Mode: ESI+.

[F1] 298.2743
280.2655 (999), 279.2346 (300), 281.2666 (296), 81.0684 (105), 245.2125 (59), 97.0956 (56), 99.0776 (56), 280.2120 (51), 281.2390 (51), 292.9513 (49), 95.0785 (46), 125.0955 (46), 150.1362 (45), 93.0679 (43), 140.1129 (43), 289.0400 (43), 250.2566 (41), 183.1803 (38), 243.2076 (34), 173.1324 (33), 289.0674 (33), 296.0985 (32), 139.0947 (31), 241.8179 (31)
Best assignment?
Best ion formula, uncertain: C18H36NO2+. RT 308 s.

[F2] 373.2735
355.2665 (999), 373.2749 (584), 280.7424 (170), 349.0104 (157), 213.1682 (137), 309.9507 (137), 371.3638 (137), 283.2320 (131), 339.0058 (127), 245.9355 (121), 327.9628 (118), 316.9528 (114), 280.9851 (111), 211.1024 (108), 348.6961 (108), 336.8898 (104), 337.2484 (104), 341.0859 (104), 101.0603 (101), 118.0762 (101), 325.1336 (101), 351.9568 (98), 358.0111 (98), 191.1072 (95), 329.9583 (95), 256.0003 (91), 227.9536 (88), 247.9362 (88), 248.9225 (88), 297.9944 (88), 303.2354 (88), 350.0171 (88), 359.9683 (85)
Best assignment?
Best ion formula, uncertain: C24H37O3+. RT 304 s.

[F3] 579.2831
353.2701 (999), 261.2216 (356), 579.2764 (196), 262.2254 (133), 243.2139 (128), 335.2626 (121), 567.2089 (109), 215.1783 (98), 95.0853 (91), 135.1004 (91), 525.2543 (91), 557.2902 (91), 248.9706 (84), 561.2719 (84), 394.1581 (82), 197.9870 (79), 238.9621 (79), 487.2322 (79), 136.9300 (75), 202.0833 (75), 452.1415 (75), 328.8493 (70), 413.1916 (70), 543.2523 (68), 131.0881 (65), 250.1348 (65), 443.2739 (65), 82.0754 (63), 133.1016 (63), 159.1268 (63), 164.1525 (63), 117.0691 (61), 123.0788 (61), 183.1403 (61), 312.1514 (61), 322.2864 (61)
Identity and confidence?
Fragments with one fitting formula: 133.1016 C10H13+, 117.0691 C9H9+, 95.0853 C7H11+. RT 303 s.

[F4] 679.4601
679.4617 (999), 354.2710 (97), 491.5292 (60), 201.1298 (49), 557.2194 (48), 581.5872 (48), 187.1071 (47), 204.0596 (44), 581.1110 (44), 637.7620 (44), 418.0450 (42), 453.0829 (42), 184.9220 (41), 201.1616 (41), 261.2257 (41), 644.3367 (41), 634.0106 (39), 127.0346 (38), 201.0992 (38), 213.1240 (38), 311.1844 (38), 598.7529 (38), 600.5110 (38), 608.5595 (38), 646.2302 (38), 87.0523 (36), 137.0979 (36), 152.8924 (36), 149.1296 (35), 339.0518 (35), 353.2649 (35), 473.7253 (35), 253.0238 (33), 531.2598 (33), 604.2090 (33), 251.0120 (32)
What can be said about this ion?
Best ion formula, uncertain: C33H68NaO12+. This ion alone may not settle the call. RT 309 s.

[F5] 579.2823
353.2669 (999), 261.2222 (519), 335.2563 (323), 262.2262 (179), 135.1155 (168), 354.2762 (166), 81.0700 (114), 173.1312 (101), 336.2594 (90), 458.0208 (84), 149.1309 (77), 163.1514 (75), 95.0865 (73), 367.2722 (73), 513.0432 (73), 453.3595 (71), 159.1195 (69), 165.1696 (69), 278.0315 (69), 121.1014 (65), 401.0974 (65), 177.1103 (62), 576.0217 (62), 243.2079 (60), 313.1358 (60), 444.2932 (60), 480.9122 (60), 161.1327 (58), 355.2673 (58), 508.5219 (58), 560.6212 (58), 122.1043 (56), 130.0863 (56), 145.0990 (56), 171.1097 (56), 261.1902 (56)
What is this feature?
Fragments with one fitting formula: 161.1327 C12H17+, 130.0863 C6H12NO2+, 121.1014 C9H13+, 81.0700 C6H9+. RT 308 s.

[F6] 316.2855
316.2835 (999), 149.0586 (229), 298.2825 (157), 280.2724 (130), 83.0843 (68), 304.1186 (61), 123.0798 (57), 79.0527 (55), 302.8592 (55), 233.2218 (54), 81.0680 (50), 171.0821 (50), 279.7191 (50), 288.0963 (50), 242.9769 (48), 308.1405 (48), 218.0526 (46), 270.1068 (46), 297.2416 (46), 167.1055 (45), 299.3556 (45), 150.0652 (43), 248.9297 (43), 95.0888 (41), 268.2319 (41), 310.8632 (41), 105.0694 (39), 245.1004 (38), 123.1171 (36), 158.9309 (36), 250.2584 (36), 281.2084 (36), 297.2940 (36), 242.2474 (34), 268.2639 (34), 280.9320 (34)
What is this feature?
Best ion formula, uncertain: C18H38NO3+. RT 301 s.

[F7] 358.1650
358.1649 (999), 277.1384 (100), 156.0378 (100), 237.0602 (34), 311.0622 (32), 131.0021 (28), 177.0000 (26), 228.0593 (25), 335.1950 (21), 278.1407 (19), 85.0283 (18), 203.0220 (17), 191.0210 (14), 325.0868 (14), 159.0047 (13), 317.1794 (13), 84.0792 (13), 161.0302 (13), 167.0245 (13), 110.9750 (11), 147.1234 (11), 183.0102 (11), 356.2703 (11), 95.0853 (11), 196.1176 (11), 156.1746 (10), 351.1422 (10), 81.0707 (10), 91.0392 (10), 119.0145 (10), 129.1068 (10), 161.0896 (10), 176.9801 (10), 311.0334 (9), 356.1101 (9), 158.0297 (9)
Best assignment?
Fragments with one fitting formula: 156.1746 C10H22N+, 147.1234 C5H15N4O+, 95.0853 C7H11+, 91.0392 C3H7O3+, 85.0283 C4H5O2+. RT 306 s.

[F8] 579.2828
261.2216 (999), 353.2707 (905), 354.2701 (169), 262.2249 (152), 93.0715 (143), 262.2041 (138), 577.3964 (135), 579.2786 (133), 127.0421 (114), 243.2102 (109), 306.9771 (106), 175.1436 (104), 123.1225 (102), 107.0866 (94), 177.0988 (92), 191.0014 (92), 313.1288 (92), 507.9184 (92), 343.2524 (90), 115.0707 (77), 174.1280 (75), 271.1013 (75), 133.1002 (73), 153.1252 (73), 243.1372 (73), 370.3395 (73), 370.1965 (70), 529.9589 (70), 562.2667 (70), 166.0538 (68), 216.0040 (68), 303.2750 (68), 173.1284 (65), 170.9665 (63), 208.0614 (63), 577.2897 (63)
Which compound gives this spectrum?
Fragments with one fitting formula: 174.1280 C12H16N+, 173.1284 C8H17N2O2+. RT 304 s.

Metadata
Source: Homo sapiens
Acquired on: impact
Sample: time: day 12; method: C18 reverse phase, ESI positive, Maxis Impact HD; material: feces; clinical group: healthy; extract: ethanol-water (9:1)
Study: Malawi Legume Study
MassIVE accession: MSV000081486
